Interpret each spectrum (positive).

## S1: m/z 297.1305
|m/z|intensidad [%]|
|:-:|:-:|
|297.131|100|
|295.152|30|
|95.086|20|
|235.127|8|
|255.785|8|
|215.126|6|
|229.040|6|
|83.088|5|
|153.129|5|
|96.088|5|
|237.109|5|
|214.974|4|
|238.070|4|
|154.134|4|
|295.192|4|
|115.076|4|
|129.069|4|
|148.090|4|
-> Composition C13H22NaO6+; not identified further. This scan alone may not settle the call. RT = 260 s

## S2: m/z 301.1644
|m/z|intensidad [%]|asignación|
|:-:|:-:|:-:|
|121.102|100|C9H13+|
|79.053|37|C6H7+|
|93.070|34|C7H9+|
|122.104|25||
|119.084|18||
|301.167|17|precursor|
|139.108|12||
|235.966|9||
|199.134|8||
|111.118|8||
|202.099|8||
|223.092|8||
|204.888|7||
|237.915|7||
|241.111|7||
|285.157|6||
|188.104|6||
|233.112|6||
-> Ion C15H25O6+, likely [M+H]+ of C15H24O6; structure open. This scan alone may not settle the call. RT = 278 s

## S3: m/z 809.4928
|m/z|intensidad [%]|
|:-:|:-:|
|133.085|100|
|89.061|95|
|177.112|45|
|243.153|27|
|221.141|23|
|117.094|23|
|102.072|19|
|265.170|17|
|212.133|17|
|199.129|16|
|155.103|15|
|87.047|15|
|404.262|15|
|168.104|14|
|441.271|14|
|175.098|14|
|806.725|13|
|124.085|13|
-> Fragments with one fitting formula: 89.061 C4H9O2+. RT = 261 s

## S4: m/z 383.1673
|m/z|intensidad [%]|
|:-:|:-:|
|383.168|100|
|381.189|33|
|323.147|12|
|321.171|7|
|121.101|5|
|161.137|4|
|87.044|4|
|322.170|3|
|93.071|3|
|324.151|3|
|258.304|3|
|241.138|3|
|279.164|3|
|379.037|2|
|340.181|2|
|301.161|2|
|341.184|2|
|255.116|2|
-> Ion formula probably C17H28NaO8+. This scan alone may not settle the call. RT = 279 s

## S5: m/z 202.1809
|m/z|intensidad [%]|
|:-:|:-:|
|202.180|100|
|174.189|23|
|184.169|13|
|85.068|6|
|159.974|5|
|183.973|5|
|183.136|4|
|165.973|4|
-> Ion formula probably C11H24NO2+. RT = 262 s

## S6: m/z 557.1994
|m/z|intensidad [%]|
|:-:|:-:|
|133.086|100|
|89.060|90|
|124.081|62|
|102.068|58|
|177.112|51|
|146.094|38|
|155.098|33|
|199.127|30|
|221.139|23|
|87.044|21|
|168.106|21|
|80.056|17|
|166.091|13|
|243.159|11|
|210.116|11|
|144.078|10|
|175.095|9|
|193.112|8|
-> Fragments with one fitting formula: 89.060 C4H9O2+, 87.044 C4H7O2+. RT = 267 s

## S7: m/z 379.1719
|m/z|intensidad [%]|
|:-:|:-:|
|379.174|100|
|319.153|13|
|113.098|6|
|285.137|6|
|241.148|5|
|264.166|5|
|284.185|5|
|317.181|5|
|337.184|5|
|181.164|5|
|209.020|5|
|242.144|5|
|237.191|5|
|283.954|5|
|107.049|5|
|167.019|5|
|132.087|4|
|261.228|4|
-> Ion formula probably C18H28NaO7+. This scan alone may not settle the call. RT = 272 s

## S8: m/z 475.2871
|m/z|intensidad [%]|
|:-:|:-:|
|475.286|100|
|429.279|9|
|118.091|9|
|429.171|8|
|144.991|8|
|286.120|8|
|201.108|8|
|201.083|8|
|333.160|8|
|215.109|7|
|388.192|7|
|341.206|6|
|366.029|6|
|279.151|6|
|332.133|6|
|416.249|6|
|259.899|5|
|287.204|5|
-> Ion formula probably C28H43O4S+. This scan alone may not settle the call. RT = 281 s

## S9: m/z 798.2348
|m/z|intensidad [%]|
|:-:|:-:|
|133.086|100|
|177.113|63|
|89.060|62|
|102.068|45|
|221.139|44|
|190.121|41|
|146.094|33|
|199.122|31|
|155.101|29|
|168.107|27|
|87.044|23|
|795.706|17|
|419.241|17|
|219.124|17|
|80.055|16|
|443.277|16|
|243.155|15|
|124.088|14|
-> Fragments with one fitting formula: 89.060 C4H9O2+, 87.044 C4H7O2+. RT = 260 s

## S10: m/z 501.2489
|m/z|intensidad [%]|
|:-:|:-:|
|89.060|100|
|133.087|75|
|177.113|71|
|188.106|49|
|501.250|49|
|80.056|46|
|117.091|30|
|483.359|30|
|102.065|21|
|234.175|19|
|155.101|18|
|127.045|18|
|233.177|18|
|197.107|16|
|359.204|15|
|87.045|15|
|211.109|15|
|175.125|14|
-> Ion formula probably C28H37O8+. RT = 263 s

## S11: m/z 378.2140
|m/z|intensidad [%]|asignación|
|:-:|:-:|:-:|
|121.101|100|C9H13+|
|301.166|87||
|299.184|44|C16H27O5+|
|179.142|26|C12H19O+|
|237.147|24|C14H21O3+|
|319.151|24||
|122.099|20||
|157.105|20||
|93.073|19||
|259.132|14|C16H19O3+|
|239.162|13|C14H23O3+|
|107.089|13||
|241.149|13||
|140.115|12||
|81.068|12||
|321.205|11||
|79.054|10|C6H7+|
|177.090|10|C11H13O2+|
-> Ion formula probably C17H32NO8+. This scan alone may not settle the call. RT = 279 s

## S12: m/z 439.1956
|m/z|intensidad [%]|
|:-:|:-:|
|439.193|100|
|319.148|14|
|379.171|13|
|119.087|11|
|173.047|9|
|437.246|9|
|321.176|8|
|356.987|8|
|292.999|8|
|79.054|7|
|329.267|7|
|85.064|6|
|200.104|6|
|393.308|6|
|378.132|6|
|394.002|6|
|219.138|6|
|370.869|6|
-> Ion formula probably C20H32NaO9+. This scan alone may not settle the call. RT = 275 s

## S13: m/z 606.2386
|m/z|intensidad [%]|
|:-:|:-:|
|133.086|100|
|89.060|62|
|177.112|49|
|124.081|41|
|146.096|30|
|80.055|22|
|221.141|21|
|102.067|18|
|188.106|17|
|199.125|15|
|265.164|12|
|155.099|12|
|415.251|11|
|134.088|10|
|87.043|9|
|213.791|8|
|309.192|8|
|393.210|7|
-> Fragments with one fitting formula: 146.096 C10H12N+, 89.060 C4H9O2+. RT = 270 s

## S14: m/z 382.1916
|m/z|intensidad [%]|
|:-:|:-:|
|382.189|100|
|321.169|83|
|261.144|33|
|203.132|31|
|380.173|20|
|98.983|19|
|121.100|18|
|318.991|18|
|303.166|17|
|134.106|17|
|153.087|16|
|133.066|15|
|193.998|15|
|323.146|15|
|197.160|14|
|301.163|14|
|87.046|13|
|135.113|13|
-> Ion formula probably C22H25FN3O2+. This scan alone may not settle the call. RT = 281 s

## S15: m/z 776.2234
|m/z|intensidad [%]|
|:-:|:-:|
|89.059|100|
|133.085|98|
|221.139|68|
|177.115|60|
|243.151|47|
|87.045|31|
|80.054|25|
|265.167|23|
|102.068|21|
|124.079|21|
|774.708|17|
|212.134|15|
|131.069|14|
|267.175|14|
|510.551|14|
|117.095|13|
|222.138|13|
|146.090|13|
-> Fragments with one fitting formula: 89.059 C4H9O2+. RT = 260 s

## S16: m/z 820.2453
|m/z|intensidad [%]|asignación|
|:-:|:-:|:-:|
|133.087|100||
|89.060|72|C4H9O2+|
|177.112|52|C8H17O4+|
|146.096|39||
|87.042|31||
|265.167|23|C15H23NO3+•|
|221.136|22||
|124.078|15||
|80.056|15||
|117.092|14||
|115.076|13|C6H11O2+|
|161.118|13|C8H17O3+|
|168.109|12||
|816.764|12||
|243.153|12||
|166.092|12||
|199.131|12||
|254.142|12||
-> Ion formula probably C34H46NO22+. This scan alone may not settle the call. RT = 262 s

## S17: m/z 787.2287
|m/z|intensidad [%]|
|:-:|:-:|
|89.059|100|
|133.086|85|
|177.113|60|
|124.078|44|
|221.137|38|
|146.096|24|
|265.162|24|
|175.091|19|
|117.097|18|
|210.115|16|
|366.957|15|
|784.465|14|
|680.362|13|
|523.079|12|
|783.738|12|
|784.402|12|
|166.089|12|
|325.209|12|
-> Fragments with one fitting formula: 146.096 C10H12N+, 89.059 C4H9O2+. RT = 261 s

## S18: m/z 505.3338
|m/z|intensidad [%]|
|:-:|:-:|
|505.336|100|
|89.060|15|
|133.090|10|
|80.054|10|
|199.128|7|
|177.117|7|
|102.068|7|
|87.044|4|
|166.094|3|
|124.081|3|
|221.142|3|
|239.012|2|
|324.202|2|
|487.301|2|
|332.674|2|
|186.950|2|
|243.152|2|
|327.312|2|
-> Ion formula probably C24H50NaO9+. This ion alone may not settle the call. RT = 265 s

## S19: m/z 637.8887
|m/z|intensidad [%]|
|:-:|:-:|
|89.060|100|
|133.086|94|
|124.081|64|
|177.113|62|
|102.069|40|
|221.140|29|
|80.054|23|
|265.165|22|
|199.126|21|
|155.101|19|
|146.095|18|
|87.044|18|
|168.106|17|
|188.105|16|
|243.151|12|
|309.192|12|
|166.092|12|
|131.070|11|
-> Fragments with one fitting formula: 89.060 C4H9O2+, 87.044 C4H7O2+. RT = 267 s

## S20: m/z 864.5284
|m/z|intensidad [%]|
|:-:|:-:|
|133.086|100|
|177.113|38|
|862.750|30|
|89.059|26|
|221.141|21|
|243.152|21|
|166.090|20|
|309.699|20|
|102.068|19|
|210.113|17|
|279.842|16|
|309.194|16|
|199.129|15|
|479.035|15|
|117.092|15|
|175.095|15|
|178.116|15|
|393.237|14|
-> Fragments with one fitting formula: 117.092 C6H13O2+, 89.059 C4H9O2+. RT = 264 s

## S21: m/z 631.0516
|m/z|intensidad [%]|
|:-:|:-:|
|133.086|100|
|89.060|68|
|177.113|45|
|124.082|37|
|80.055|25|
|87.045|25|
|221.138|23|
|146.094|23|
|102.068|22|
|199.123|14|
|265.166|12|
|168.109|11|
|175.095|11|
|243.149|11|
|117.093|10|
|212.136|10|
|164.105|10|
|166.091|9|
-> Fragments with one fitting formula: 89.060 C4H9O2+, 87.045 C4H7O2+. RT = 268 s

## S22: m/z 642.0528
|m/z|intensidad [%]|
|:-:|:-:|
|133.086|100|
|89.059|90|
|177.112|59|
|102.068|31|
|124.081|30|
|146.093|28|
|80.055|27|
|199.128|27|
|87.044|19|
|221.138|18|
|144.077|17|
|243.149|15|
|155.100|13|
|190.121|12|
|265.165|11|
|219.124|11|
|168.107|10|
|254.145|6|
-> Fragments with one fitting formula: 89.059 C4H9O2+, 87.044 C4H7O2+. RT = 268 s

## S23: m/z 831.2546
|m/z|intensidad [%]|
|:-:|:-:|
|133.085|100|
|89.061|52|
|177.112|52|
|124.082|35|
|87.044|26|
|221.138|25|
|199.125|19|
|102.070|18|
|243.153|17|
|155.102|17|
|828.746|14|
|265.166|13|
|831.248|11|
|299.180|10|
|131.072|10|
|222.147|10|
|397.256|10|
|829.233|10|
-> Fragments with one fitting formula: 89.061 C4H9O2+, 87.044 C4H7O2+. RT = 262 s

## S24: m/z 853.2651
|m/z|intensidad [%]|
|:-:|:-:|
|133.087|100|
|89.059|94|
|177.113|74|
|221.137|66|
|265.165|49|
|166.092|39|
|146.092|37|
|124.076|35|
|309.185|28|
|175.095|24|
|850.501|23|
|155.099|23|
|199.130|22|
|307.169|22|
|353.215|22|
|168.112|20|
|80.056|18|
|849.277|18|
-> Fragments with one fitting formula: 124.076 C7H10NO+, 89.059 C4H9O2+. RT = 263 s

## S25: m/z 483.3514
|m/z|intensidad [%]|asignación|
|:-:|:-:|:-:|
|117.091|100|C6H13O2+|
|175.132|68|C9H19O3+|
|233.173|21|C12H25O4+|
|177.112|19|C8H17O4+|
|133.084|15||
|80.055|14||
|233.072|12||
|213.078|11||
|155.100|11||
|229.107|11|C11H17O5+|
|119.086|9|C9H11+|
|291.216|9|C15H31O5+|
|166.088|9||
|224.166|9||
|372.233|9||
|255.063|8||
|291.163|8||
|99.988|8||
-> [M+H]+ of C24H50O9, probably PPG (8), CC(O)COC(C)COC(C)COC(C)COC(C)COC(C)COC(C)COC(C)CO. Class: Organooxygen compounds. RT = 265 s.
Candidates for C24H50O9 [M+H]+, with the chance of each: 80% PPG (8), CC(O)COC(C)COC(C)COC(C)COC(C)COC(C)COC(C)COC(C)CO | 4% CC(O)COC(C)COC(C)COC(C)COCC(C)OCC(C)OCC(C)OCC(C)O | 16% not listed

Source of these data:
Organism: Homo sapiens
Mass spectrometer: maXis
Study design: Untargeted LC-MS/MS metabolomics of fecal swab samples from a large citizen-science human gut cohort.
Material: feces
Extract: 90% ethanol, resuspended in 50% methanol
Clinical group: unhealthy (not otherwise specified)
Data set: AmericanGut3K dataset
Keywords: Fecal
